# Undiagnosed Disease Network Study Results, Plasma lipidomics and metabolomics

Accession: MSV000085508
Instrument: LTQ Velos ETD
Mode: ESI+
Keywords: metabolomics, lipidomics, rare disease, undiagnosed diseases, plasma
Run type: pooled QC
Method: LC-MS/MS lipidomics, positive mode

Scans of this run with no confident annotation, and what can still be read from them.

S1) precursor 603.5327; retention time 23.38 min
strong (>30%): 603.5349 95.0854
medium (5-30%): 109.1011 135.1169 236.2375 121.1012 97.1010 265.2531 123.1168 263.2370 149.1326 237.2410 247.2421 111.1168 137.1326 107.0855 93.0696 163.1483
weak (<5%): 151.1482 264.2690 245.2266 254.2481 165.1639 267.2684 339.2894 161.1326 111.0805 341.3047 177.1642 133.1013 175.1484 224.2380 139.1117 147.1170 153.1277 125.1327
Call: C39H71O4+; most likely C39H72O5 as [M+H-H2O]+. No structure assigned. Likely class: Glycerolipids. Estimated probability 0.87.
Peak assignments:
- 93.0696: C7H9+
- 95.0854: C7H11+
- 97.1010: C7H13+
- 107.0855: C8H11+
- 109.1011: C8H13+
- 111.0805: C7H11O+
- 111.1168: C8H15+
- 121.1012: C9H13+
- 123.1168: C9H15+
- 125.1327: C9H17+
- 133.1013: C10H13+
- 135.1169: C10H15+
- 137.1326: C10H17+
- 139.1117: C9H15O+
- 147.1170: C11H15+
- 149.1326: C11H17+
- 151.1482: C11H19+
- 153.1277: C10H17O+
- 161.1326: C12H17+
- 163.1483: C12H19+
- 165.1639: C12H21+
- 175.1484: C13H19+
- 177.1642: C13H21+
- 245.2266: C18H29+
- 247.2421: C18H31+
- 263.2370: C18H31O+
- 265.2531: C18H33O+
- 267.2684: C18H35O+
- 339.2894: C21H39O3+
- 341.3047: C21H41O3+
- 603.5349: precursor

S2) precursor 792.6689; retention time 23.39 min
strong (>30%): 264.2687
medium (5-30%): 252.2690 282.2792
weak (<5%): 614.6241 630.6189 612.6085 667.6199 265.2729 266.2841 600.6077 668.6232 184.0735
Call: Likely the lipid HexCer 42:2;O2 (C48H91NO8, [M+H-H2O]+). Estimated probability 0.82.
Peak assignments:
- 252.2690: C17H34N+
- 264.2687: C18H34N+
- 282.2792: C18H36NO+
- 614.6241: C42H80NO+

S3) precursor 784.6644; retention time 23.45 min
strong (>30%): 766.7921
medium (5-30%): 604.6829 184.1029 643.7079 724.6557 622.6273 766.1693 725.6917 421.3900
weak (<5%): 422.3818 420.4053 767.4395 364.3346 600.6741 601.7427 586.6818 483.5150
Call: Tentative composition C46H90NO8+. A better scan would help confirm this. Much of the strong signal is not assigned to this ion.

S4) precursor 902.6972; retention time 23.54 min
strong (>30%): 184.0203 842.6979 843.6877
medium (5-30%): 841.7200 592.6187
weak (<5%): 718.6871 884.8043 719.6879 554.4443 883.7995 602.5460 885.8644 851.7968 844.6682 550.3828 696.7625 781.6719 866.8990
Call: Tentative composition C54H97NO7P+. A better scan would help confirm this.

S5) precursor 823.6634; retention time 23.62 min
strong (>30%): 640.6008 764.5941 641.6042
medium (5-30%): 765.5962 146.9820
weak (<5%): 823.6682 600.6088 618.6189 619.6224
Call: C46H93N2NaO6P+; most likely C46H93N2O6P as [M+Na]+. No structure assigned. Likely class: Sphingolipids. Estimated probability 0.90.
Peak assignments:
- 146.9820: C2H5NaO4P+
- 764.5941: C43H84NNaO6P+
- 823.6682: precursor

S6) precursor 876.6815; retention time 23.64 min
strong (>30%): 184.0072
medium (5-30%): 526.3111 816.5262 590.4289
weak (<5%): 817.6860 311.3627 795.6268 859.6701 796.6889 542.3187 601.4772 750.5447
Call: Tentative composition C52H95NO7P+. A better scan would help confirm this. Estimated probability 0.75.
Peak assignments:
- 817.6860: C51H94O5P+

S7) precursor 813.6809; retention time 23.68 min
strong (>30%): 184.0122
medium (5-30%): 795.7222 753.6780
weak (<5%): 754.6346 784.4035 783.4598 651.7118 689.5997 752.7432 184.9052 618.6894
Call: Tentative composition C47H94N2O6P+. A better scan would help confirm this.

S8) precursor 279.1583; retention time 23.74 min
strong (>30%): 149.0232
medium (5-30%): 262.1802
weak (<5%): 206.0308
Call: C16H23O4+; most likely C16H22O4 as [M+H]+. No structure assigned. Likely class: Benzene and substituted derivatives. Estimated probability 0.77.
Peak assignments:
- 149.0232: C8H5O3+
Candidates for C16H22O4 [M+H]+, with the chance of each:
- Dibutyl phthalate, CCCCOC(=O)c1ccccc1C(=O)OCCCC 0.27
- Diisobutyl phthalate, CC(C)COC(=O)c1ccccc1C(=O)OCC(C)C 0.06
- Octyl hydrogen phthalate, CCCCCCCCOC(=O)c1ccccc1C(=O)O 0.06
- other 0.61

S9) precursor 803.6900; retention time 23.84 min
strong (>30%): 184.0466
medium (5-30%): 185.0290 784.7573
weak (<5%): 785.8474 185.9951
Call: Tentative composition C46H94N2O6P+. The selected precursor is its M+2 isotope peak.

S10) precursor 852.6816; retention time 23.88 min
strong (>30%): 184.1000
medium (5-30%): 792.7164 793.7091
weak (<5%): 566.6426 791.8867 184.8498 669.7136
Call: Tentative composition C50H95NO7P+. A better scan would help confirm this.

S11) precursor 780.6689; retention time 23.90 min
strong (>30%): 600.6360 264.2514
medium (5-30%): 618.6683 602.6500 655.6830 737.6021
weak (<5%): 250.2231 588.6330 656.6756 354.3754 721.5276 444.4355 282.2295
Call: The ion is C47H90NO7+. A better scan would help confirm this.

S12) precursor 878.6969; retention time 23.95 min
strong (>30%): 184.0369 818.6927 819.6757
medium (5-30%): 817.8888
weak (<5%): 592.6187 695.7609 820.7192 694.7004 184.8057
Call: A weak lead: PC 44:3, C52H98NO8P, [M+H-H2O]+. A better scan would help confirm this. Estimated probability 0.67.
Peak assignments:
- 184.0369: C4H11NO5P+
- 818.6927: C51H95O5P+•

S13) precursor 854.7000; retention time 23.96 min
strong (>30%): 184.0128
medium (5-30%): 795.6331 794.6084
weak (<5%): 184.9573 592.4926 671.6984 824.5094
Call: Tentative composition C50H97NO7P+. A better scan would help confirm this. Estimated probability 0.79.

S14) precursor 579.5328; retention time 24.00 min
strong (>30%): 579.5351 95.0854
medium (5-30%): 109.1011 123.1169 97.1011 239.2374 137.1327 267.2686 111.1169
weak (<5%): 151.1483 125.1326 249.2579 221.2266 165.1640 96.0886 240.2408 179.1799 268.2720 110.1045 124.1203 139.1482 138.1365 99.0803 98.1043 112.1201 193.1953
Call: Tentative composition C37H71O4+.
Peak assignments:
- 95.0854: C7H11+
- 97.1011: C7H13+
- 109.1011: C8H13+
- 111.1169: C8H15+
- 123.1169: C9H15+
- 125.1326: C9H17+
- 137.1327: C10H17+
- 151.1483: C11H19+
- 165.1640: C12H21+
- 221.2266: C16H29+
- 239.2374: C16H31O+
- 249.2579: C18H33+
- 267.2686: C18H35O+
- 579.5351: precursor

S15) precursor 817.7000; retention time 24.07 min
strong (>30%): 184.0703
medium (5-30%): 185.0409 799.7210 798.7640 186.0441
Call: Tentative composition C47H96N2O6P+. The selected precursor is its M+2 isotope peak.

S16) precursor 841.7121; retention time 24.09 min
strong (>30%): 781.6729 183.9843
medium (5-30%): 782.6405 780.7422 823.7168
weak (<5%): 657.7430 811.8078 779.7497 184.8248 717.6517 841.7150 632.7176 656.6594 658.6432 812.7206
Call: Tentative composition C49H98N2O6P+. A better scan would help confirm this.
